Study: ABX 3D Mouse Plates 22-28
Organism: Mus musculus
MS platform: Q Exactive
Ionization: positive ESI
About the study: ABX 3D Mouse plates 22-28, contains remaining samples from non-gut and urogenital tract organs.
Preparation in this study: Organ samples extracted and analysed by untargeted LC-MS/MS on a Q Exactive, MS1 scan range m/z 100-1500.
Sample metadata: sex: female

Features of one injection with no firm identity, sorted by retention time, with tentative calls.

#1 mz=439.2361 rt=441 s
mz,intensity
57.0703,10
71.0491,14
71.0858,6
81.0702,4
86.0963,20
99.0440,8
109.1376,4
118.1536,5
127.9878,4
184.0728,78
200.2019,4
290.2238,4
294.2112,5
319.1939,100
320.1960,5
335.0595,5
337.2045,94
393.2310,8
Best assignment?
By mass alone: 99.0440 C5H7O2+, 86.0963 C5H12N+, 71.0858 C5H11+, 71.0491 C4H7O+, 57.0703 C4H9+. Candidate ion formulas, none certain: C21H35N4O4S+ (82% of fragment height).

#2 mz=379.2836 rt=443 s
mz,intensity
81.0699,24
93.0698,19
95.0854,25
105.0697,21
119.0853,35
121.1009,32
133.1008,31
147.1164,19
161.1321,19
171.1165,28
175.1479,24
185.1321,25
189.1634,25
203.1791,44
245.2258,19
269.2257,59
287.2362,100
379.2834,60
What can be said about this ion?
C23H39O4+; most likely C23H38O4 as [M+H]+. No structure assigned.
Peak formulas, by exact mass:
81.0699 = C6H9+
93.0698 = C7H9+
95.0854 = C7H11+
105.0697 = C8H9+
119.0853 = C9H11+
121.1009 = C9H13+
133.1008 = C10H13+
147.1164 = C11H15+
161.1321 = C12H17+
171.1165 = C13H15+
175.1479 = C13H19+
185.1321 = C14H17+
189.1634 = C14H21+
203.1791 = C15H23+
245.2258 = C18H29+
269.2257 = C20H29+
287.2362 = C20H31O+
379.2834 = precursor

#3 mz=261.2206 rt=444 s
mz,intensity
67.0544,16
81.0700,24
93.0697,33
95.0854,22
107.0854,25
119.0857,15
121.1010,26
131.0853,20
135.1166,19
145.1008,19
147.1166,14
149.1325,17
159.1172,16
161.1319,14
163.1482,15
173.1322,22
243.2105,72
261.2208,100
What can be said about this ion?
Tentatively the lipid FA 18:3 (C18H30O2, [M+H-H2O]+).
Peak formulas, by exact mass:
67.0544 = C5H7+
81.0700 = C6H9+
93.0697 = C7H9+
95.0854 = C7H11+
107.0854 = C8H11+
119.0857 = C9H11+
121.1010 = C9H13+
131.0853 = C10H11+
135.1166 = C10H15+
145.1008 = C11H13+
147.1166 = C11H15+
149.1325 = C11H17+
159.1172 = C12H15+
161.1319 = C12H17+
163.1482 = C12H19+
173.1322 = C13H17+
243.2105 = C18H27+
261.2208 = precursor

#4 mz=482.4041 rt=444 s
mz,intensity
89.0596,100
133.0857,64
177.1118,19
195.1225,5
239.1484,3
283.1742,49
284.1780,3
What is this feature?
C25H56NO7+; most likely C25H52O7 as [M+NH4]+. No structure assigned. Likely class: Organooxygen compounds.
Peak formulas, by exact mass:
195.1225 = C8H19O5+
283.1742 = C12H27O7+
Structure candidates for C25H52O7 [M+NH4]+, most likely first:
CCCCCCCCCCCCCOCCOCCOCCOCCOCCOCCO (27%)
CCCCCCCCCCCC(C)OCCOCCOCCOCCOCCOCCO (in silico) (8%)
other (65%)

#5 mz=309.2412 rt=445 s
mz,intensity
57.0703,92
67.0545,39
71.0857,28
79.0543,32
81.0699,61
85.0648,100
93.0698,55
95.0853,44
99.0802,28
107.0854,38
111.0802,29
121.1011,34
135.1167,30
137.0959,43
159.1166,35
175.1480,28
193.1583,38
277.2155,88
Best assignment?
Tentatively the lipid FA 18:3;O methyl ester (C19H32O3, [M+H]+).
Peak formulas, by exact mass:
57.0703 = C4H9+
67.0545 = C5H7+
71.0857 = C5H11+
79.0543 = C6H7+
81.0699 = C6H9+
85.0648 = C5H9O+
93.0698 = C7H9+
95.0853 = C7H11+
99.0802 = C6H11O+
107.0854 = C8H11+
111.0802 = C7H11O+
121.1011 = C9H13+
135.1167 = C10H15+
137.0959 = C9H13O+
159.1166 = C12H15+
175.1480 = C13H19+
193.1583 = C13H21O+
277.2155 = C18H29O2+

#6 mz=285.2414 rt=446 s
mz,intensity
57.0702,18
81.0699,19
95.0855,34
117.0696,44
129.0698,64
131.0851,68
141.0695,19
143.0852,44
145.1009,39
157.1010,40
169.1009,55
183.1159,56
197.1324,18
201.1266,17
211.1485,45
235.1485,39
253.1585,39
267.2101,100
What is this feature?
Best ion formula, uncertain: C17H33O3+. A better scan would help confirm this.

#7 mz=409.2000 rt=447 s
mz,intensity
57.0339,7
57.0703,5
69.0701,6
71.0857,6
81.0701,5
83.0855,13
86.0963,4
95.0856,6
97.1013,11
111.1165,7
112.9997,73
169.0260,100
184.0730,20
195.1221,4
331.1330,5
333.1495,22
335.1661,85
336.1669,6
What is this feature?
By mass alone: 111.1165 C8H15+, 97.1013 C7H13+, 95.0856 C7H11+, 83.0855 C6H11+, 81.0701 C6H9+, 71.0857 C5H11+, 69.0701 C5H9+, 57.0703 C4H9+, 57.0339 C3H5O+.

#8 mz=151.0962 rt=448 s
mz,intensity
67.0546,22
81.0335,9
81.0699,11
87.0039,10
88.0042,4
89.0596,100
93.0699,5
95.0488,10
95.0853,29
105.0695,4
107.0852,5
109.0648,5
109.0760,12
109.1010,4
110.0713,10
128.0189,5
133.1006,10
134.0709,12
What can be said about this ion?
Likely Triethylene glycol, OCCOCCOCCO (C6H14O4, [M+H]+).
Peak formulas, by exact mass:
67.0546 = C5H7+
81.0335 = C5H5O+
89.0596 = C4H9O2+ (*CCOCCO)
Structure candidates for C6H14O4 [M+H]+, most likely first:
Triethylene glycol, OCCOCCOCCO (79%)
other (21%)
